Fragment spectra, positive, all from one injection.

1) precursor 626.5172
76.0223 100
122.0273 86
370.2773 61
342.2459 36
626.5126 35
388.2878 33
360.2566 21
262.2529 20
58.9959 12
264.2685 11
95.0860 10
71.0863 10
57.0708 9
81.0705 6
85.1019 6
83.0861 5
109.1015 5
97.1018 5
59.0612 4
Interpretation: Likely formula C37H71NO4S ([M+H]+, ion C37H72NO4S+). This scan alone may not settle the call. Estimated probability 0.78. Retention 19.5 min.
Peak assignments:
  262.2529 C18H32N+
  122.0273 C3H8NO2S+
  109.1015 C8H13+
  97.1018 C7H13+
  95.0860 C7H11+
  85.1019 C6H13+
  83.0861 C6H11+
  81.0705 C6H9+
  76.0223 C2H6NS+
  71.0863 C5H11+
  58.9959 C2H3S+
  57.0708 C4H9+

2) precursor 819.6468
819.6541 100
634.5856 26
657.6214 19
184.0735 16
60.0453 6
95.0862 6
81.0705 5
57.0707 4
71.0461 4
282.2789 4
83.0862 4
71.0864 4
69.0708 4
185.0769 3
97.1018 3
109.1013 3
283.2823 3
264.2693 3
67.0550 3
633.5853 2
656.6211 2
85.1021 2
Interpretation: Fragments with one fitting formula: 109.1013 C8H13+, 97.1018 C7H13+, 95.0862 C7H11+, 85.1021 C6H13+, 83.0862 C6H11+, 81.0705 C6H9+, 71.0864 C5H11+, 69.0708 C5H9+, 67.0550 C5H7+, 60.0453 C2H6NO+, 57.0707 C4H9+. No confident formula. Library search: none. Retention 19.6 min.

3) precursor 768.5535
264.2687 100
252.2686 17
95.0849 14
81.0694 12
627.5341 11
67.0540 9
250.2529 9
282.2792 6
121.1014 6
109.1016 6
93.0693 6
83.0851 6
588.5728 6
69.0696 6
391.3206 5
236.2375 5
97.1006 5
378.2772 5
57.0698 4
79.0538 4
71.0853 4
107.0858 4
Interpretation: Tentatively the lipid PE 38:4 (C43H78NO8P, [M+H]+). Estimated probability 0.65. Retention 19.5 min.
Peak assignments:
  588.5728 C39H74NO2+
  391.3206 C25H43O3+
  378.2772 C19H41NO4P+
  282.2792 C18H36NO+
  264.2687 C18H34N+
  252.2686 C17H34N+
  250.2529 C17H32N+
  236.2375 C16H30N+
  121.1014 C9H13+
  109.1016 C8H13+
  107.0858 C8H11+
  97.1006 C7H13+
  95.0849 C7H11+
  93.0693 C7H9+
  83.0851 C6H11+
  81.0694 C6H9+
  79.0538 C6H7+
  71.0853 C5H11+
  69.0696 C5H9+
  67.0540 C5H7+
  57.0698 C4H9+

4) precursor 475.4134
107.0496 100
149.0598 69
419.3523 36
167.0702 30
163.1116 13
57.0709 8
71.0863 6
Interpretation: [M+H]+ of C31H54O3; a weak lead is octadecyl 3-(3-tert-butyl-4-hydroxyphenyl)propanoate, CCCCCCCCCCCCCCCCCCOC(=O)CCc1ccc(O)c(C(C)(C)C)c1 or something close to it. Likely class: Fatty Acyls. Estimated probability 0.52. Retention 19.6 min.
Chance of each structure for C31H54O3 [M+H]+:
  octadecyl 3-(3-tert-butyl-4-hydroxyphenyl)propanoate, CCCCCCCCCCCCCCCCCCOC(=O)CCc1ccc(O)c(C(C)(C)C)c1: 18%
  tetradecyl 3-(3,5-ditert-butyl-4-hydroxyphenyl)propanoate, CCCCCCCCCCCCCCOC(=O)CCc1cc(C(C)(C)C)c(O)c(C(C)(C)C)c1: 6%
  octadecan-2-yl 3-(3-tert-butyl-4-hydroxyphenyl)propanoate, CCCCCCCCCCCCCCCCC(C)OC(=O)CCc1ccc(O)c(C(C)(C)C)c1: 4%
  octadecyl 3-(2-tert-butyl-4-hydroxyphenyl)propanoate, CCCCCCCCCCCCCCCCCCOC(=O)CCc1ccc(O)cc1C(C)(C)C: 4%
  something else: 68%
Peak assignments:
  419.3523 C27H47O3+ loss of C4H8
  167.0702 C9H11O3+
  163.1116 C11H15O+
  149.0598 C9H9O2+
  107.0496 C7H7O+
  71.0863 C5H11+
  57.0709 C4H9+

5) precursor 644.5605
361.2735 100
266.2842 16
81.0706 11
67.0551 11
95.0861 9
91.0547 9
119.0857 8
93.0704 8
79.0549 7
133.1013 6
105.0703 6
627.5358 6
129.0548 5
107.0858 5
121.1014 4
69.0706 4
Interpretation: The ion is C41H74NO4+. Retention 19.7 min.

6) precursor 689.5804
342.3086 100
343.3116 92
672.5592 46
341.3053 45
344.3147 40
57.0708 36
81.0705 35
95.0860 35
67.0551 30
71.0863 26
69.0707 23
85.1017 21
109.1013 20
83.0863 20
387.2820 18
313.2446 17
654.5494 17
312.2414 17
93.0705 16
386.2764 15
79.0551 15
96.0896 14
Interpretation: Fragments with one fitting formula: 109.1013 C8H13+, 95.0860 C7H11+, 93.0705 C7H9+, 85.1017 C6H13+, 83.0863 C6H11+, 81.0705 C6H9+, 79.0551 C6H7+, 71.0863 C5H11+, 69.0707 C5H9+, 67.0551 C5H7+, 57.0708 C4H9+. No confident formula. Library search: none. Retention 19.5 min.

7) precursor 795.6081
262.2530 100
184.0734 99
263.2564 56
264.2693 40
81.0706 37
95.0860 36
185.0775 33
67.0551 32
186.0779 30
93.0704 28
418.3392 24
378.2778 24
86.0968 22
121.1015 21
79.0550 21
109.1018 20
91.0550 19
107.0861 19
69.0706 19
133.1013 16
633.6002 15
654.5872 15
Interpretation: Fragments with one fitting formula: 133.1013 C10H13+, 121.1015 C9H13+, 109.1018 C8H13+, 107.0861 C8H11+, 95.0860 C7H11+, 93.0704 C7H9+, 91.0550 C7H7+, 86.0968 C5H12N+, 81.0706 C6H9+, 79.0550 C6H7+, 69.0706 C5H9+, 67.0551 C5H7+. No confident formula. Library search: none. Retention 19.6 min.

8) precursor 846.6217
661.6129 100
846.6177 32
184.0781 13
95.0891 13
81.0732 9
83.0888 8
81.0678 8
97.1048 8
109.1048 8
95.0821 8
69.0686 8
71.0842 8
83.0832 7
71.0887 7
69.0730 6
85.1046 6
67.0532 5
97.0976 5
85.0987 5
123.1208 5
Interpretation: Likely the lipid HexCer 42:3;O2 (C48H89NO8, [M+K]+). This ion alone may not settle the call. Estimated probability 0.82. Retention 19.5 min.
Peak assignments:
  846.6177 C48H89KNO8+ precursor
  661.6129 C43H81O4+

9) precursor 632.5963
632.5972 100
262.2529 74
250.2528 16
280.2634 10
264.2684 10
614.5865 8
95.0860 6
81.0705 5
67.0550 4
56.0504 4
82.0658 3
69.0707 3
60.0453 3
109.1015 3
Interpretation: Tentatively the lipid Cer 41:3;O2 (C41H77NO3, [M+H]+). Estimated probability 0.55. Retention 19.5 min.
Peak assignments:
  632.5972 C41H78NO3+ precursor
  262.2529 C18H32N+
  109.1015 C8H13+
  95.0860 C7H11+
  82.0658 C5H8N+
  81.0705 C6H9+
  69.0707 C5H9+
  67.0550 C5H7+
  60.0453 C2H6NO+
  56.0504 C3H6N+

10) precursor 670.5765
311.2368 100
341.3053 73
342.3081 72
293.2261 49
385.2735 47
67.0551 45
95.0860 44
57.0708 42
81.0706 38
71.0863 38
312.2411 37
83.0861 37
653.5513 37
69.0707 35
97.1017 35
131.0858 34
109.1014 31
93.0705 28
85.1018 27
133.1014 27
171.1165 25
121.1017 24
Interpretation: Best ion formula, uncertain: C43H76NO4+. Estimated probability 0.55. Retention 19.6 min.
Peak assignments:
  653.5513 C43H73O4+ loss of NH3
  341.3053 C21H41O3+
  171.1165 C13H15+
  133.1014 C10H13+
  131.0858 C10H11+
  121.1017 C9H13+
  109.1014 C8H13+
  97.1017 C7H13+
  95.0860 C7H11+
  93.0705 C7H9+
  85.1018 C6H13+
  83.0861 C6H11+
  81.0706 C6H9+
  71.0863 C5H11+
  69.0707 C5H9+
  67.0551 C5H7+
  57.0708 C4H9+

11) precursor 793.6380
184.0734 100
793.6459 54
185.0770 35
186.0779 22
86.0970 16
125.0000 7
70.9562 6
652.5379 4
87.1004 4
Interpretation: Likely formula C43H86NO8P ([M+NH4]+, ion C43H90N2O8P+). Estimated probability 0.88. Retention 19.6 min.
Peak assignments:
  793.6459 C43H90N2O8P+ precursor
  125.0000 C2H6O4P+
  86.0970 C5H12N+

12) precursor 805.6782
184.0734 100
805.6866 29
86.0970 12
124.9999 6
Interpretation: Best ion formula, uncertain: C45H94N2O7P+. Estimated probability 0.74. Retention 19.5 min.
Peak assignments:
  805.6866 C45H94N2O7P+ precursor
  124.9999 C2H6O4P+
  86.0970 C5H12N+

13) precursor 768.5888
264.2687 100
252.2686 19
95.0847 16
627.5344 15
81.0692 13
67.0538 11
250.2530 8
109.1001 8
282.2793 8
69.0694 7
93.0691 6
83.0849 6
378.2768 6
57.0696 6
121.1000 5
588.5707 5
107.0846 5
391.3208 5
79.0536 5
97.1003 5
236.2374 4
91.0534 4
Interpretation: Best ion formula, uncertain: C44H83NO7P+. Estimated probability 0.62. Retention 19.5 min.
Peak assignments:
  391.3208 C25H43O3+
  378.2768 C19H41NO4P+
  282.2793 C18H36NO+
  264.2687 C18H34N+
  252.2686 C17H34N+
  250.2530 C17H32N+
  236.2374 C16H30N+
  81.0692 C6H9+
  79.0536 C6H7+
  69.0694 C5H9+
  67.0538 C5H7+
  57.0696 C4H9+

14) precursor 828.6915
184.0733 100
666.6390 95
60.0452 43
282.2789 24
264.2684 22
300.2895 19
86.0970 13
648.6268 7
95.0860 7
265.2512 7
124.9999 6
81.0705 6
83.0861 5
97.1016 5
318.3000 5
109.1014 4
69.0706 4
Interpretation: Fragments with one fitting formula: 97.1016 C7H13+, 95.0860 C7H11+, 86.0970 C5H12N+, 83.0861 C6H11+, 81.0705 C6H9+, 60.0452 C2H6NO+. No confident formula. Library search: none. Retention 19.5 min.

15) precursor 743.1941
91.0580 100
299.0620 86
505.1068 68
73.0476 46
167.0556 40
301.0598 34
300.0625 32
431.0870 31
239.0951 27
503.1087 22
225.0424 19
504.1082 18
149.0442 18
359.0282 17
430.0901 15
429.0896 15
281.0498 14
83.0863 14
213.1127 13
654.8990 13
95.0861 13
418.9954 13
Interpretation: Fragments with one fitting formula: 95.0861 C7H11+, 83.0863 C6H11+. No confident formula. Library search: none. Retention 19.6 min.

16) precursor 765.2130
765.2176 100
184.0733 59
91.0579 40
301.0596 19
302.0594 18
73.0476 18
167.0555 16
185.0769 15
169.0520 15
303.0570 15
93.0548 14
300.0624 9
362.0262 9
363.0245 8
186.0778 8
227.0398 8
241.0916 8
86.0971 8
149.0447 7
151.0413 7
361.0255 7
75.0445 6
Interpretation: Fragments with one fitting formula: 93.0548 C3H9O3+, 86.0971 C5H12N+, 75.0445 C3H7O2+. No confident formula. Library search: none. Retention 19.6 min.

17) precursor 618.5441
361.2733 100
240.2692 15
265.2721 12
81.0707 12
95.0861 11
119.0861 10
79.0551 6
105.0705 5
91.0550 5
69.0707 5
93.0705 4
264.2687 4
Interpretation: Best ion formula, uncertain: C39H72NO4+. Retention 19.6 min.

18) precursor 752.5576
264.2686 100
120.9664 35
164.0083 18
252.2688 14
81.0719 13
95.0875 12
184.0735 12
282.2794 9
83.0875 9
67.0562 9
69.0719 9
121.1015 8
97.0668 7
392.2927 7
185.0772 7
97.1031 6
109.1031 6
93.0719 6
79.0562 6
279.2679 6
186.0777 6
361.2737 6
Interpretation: Likely the lipid PE O-36:2 (C41H80NO7P, [M+Na]+). This ion alone may not settle the call. Estimated probability 0.74. Retention 19.6 min.
Peak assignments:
  282.2794 C18H36NO+
  279.2679 C17H36NaO+
  264.2686 C18H34N+
  252.2688 C17H34N+
  186.0777 C8H12NO4+
  164.0083 C2H8NNaO4P+
  121.1015 C9H13+

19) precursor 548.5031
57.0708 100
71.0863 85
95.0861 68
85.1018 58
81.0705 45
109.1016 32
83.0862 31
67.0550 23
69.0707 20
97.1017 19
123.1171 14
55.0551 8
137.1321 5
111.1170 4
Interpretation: Best ion formula, uncertain: C35H66NO3+. Estimated probability 0.77. Retention 19.6 min.
Peak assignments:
  137.1321 C10H17+
  123.1171 C9H15+
  111.1170 C8H15+
  109.1016 C8H13+
  97.1017 C7H13+
  95.0861 C7H11+
  85.1018 C6H13+
  83.0862 C6H11+
  81.0705 C6H9+
  71.0863 C5H11+
  69.0707 C5H9+
  67.0550 C5H7+
  57.0708 C4H9+
  55.0551 C4H7+

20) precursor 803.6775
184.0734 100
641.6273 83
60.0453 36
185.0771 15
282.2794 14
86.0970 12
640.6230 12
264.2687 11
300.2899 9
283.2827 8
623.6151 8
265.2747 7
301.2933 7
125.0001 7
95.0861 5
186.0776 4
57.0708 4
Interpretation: Mass differences fit C6H10O5 to 641.6273. Fragments with one fitting formula: 86.0970 C5H12N+, 60.0453 C2H6NO+. No confident formula. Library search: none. Retention 19.6 min.

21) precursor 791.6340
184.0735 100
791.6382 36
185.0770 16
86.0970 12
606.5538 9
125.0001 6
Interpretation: The ion is C44H89NO8P+. The selected precursor is its M+1 isotope peak. Estimated probability 0.91. Retention 19.6 min.

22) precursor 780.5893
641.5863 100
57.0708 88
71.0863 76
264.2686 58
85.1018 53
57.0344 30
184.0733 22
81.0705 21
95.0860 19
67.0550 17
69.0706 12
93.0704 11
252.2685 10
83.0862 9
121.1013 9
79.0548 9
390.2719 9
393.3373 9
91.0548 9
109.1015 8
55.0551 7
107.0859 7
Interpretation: Best ion formula, uncertain: C45H83NO7P+. Estimated probability 0.58. Retention 19.6 min.
Peak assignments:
  393.3373 C25H45O3+
  264.2686 C18H34N+
  121.1013 C9H13+
  109.1015 C8H13+
  107.0859 C8H11+
  95.0860 C7H11+
  93.0704 C7H9+
  91.0548 C7H7+
  85.1018 C6H13+
  83.0862 C6H11+
  81.0705 C6H9+
  79.0548 C6H7+
  71.0863 C5H11+
  69.0706 C5H9+
  67.0550 C5H7+
  57.0708 C4H9+
  57.0344 C3H5O+
  55.0551 C4H7+

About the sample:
Species: Mus musculus
MS platform: Q Exactive
Genotype: wild type
Extract: chloroform lipid extract, 3x diluted
Method: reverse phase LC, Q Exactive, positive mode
Material: whole brain
Project: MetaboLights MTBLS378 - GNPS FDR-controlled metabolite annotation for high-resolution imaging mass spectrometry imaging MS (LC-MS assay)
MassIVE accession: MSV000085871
